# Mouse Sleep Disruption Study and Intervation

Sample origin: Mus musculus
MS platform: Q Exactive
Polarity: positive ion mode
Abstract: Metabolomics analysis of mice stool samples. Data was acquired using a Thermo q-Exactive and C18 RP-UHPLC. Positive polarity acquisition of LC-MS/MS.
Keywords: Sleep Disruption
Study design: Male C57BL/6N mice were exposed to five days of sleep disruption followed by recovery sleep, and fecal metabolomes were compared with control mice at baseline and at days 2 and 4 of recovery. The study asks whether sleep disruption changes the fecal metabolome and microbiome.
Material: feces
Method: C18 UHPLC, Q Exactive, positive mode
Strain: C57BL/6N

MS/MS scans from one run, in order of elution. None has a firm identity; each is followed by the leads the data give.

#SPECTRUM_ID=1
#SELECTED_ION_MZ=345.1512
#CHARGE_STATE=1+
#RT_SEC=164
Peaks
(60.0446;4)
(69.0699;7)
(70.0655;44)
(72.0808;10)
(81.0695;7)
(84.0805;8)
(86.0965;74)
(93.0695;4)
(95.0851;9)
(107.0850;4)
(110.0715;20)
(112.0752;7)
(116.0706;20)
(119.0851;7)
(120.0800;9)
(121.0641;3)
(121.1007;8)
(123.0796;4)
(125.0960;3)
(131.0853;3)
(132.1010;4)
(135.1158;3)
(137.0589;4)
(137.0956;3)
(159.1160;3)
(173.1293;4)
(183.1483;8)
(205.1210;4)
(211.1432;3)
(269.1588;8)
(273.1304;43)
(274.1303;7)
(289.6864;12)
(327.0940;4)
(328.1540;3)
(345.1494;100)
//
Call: Fragments with one fitting formula: 121.1007 C9H13+, 120.0800 C8H10N+, 119.0851 C9H11+, 116.0706 C5H10NO2+, 107.0850 C8H11+, 95.0851 C7H11+, 93.0695 C7H9+, 86.0965 C5H12N+, 84.0805 C5H10N+, 81.0695 C6H9+, 72.0808 C4H10N+, 70.0655 C4H8N+, 69.0699 C5H9+, 60.0446 C2H6NO+. Often a marker: 86.0965 (leucine or isoleucine immonium), 70.0655 (proline immonium); isomers are possible.

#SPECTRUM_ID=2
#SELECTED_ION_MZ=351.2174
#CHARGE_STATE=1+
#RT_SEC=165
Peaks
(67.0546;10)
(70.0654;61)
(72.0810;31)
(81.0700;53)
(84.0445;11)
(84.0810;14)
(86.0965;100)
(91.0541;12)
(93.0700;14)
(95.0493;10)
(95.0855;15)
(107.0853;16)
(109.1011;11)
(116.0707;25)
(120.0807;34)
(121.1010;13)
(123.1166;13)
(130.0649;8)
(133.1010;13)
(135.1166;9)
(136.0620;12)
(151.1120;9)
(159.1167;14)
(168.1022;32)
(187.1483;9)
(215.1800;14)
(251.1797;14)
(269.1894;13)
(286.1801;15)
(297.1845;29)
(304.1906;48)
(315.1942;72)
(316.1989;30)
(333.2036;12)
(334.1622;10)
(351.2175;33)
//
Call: Fragments with one fitting formula: 159.1167 C12H15+, 151.1120 C10H15O+, 135.1166 C10H15+, 133.1010 C10H13+, 130.0649 C9H8N+, 123.1166 C9H15+, 121.1010 C9H13+, 120.0807 C8H10N+, 116.0707 C5H10NO2+, 109.1011 C8H13+, 107.0853 C8H11+, 95.0855 C7H11+, 93.0700 C7H9+, 91.0541 C7H7+, 86.0965 C5H12N+, 84.0810 C5H10N+, 84.0445 C4H6NO+, 81.0700 C6H9+, 72.0810 C4H10N+, 70.0654 C4H8N+, 67.0546 C5H7+. Often a marker: 120.0807 (phenylalanine immonium), 86.0965 (leucine or isoleucine immonium), 70.0654 (proline immonium); isomers are possible.

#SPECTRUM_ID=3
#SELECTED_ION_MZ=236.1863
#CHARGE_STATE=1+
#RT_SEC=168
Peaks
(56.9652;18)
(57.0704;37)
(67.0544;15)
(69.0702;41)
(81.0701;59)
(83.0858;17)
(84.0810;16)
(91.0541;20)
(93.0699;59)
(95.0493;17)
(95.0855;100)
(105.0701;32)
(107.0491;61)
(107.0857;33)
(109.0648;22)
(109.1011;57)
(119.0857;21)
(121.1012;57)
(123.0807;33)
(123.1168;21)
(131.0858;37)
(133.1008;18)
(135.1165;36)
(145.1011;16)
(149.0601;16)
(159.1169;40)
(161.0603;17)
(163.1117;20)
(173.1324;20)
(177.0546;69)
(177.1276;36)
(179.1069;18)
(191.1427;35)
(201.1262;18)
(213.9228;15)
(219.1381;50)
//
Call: Fragments with one fitting formula: 57.0704 C4H9+.

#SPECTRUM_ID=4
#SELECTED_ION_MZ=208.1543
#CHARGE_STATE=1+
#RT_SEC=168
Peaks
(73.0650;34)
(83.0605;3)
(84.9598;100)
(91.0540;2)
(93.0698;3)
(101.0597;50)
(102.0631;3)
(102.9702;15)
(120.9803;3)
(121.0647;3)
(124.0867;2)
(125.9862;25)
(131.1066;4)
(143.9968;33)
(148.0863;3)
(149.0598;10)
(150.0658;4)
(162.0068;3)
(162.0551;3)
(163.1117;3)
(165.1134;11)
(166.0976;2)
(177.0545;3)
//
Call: Likely formula C9H18O4 ([M+NH4]+, ion C9H22NO4+). Much of the strong signal is not assigned to this ion.

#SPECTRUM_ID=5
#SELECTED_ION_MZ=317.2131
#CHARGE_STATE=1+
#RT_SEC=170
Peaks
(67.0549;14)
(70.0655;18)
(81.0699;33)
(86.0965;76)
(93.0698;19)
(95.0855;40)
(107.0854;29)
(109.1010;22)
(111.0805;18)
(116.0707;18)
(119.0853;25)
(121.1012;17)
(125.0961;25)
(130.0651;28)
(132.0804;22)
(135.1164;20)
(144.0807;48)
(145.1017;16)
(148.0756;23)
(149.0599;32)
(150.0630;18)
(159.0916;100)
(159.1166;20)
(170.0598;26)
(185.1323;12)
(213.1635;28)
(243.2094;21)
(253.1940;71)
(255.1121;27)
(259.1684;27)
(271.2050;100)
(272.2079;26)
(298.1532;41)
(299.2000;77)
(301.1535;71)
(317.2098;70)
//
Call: Fragments with one fitting formula: 145.1017 C11H13+, 121.1012 C9H13+, 116.0707 C5H10NO2+, 109.1010 C8H13+, 107.0854 C8H11+, 95.0855 C7H11+, 93.0698 C7H9+, 86.0965 C5H12N+, 81.0699 C6H9+, 70.0655 C4H8N+, 67.0549 C5H7+. Often a marker: 86.0965 (leucine or isoleucine immonium), 70.0655 (proline immonium); isomers are possible.

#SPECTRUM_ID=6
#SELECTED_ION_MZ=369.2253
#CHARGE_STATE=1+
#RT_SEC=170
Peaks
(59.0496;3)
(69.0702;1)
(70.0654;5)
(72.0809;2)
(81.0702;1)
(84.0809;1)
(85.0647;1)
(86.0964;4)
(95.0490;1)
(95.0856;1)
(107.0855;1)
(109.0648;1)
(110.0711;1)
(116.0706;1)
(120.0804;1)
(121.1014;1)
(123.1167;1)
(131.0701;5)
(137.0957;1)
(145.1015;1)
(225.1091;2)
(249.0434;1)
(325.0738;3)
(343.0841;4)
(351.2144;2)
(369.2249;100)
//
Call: Mass differences fit H2O to 351.2144. Fragments with one fitting formula: 145.1015 C11H13+, 123.1167 C9H15+, 121.1014 C9H13+, 120.0804 C8H10N+, 116.0706 C5H10NO2+, 107.0855 C8H11+, 95.0856 C7H11+, 86.0964 C5H12N+, 84.0809 C5H10N+, 81.0702 C6H9+, 72.0809 C4H10N+, 70.0654 C4H8N+, 69.0702 C5H9+, 59.0496 C3H7O+. Often a marker: 86.0964 (leucine or isoleucine immonium), 84.0809 (lysine or pipecolate immonium), 70.0654 (proline immonium); isomers are possible.

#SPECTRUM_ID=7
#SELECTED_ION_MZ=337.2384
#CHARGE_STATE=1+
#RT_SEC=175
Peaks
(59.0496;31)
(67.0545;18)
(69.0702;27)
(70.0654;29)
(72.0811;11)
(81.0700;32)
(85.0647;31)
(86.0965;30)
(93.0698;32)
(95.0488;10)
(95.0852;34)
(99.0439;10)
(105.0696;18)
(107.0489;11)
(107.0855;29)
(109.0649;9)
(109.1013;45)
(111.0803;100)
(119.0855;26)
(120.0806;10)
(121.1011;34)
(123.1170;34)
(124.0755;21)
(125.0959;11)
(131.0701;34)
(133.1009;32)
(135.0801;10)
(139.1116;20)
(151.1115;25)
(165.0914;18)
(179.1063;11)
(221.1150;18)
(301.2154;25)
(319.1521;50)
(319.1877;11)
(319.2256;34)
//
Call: Fragments with one fitting formula: 133.1009 C10H13+, 123.1170 C9H15+, 121.1011 C9H13+, 120.0806 C8H10N+, 119.0855 C9H11+, 109.1013 C8H13+, 107.0855 C8H11+, 105.0696 C8H9+, 95.0852 C7H11+, 93.0698 C7H9+, 86.0965 C5H12N+, 81.0700 C6H9+, 72.0811 C4H10N+, 70.0654 C4H8N+, 69.0702 C5H9+, 67.0545 C5H7+, 59.0496 C3H7O+. Often a marker: 86.0965 (leucine or isoleucine immonium), 70.0654 (proline immonium); isomers are possible.

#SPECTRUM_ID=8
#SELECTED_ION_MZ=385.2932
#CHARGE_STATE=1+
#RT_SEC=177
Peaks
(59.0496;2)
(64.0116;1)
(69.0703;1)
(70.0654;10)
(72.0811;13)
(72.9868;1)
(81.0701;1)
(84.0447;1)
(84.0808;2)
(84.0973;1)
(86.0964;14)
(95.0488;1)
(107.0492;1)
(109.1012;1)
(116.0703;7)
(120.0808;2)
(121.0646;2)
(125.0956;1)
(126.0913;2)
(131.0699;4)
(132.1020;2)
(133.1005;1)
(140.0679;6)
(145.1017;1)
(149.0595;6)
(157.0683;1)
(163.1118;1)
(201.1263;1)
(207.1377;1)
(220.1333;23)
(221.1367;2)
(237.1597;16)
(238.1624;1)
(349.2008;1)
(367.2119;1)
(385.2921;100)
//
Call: Fragments with one fitting formula: 145.1017 C11H13+, 120.0808 C8H10N+, 116.0703 C5H10NO2+, 109.1012 C8H13+, 86.0964 C5H12N+, 84.0808 C5H10N+, 72.0811 C4H10N+, 70.0654 C4H8N+, 69.0703 C5H9+, 59.0496 C3H7O+. Often a marker: 86.0964 (leucine or isoleucine immonium), 70.0654 (proline immonium); isomers are possible.
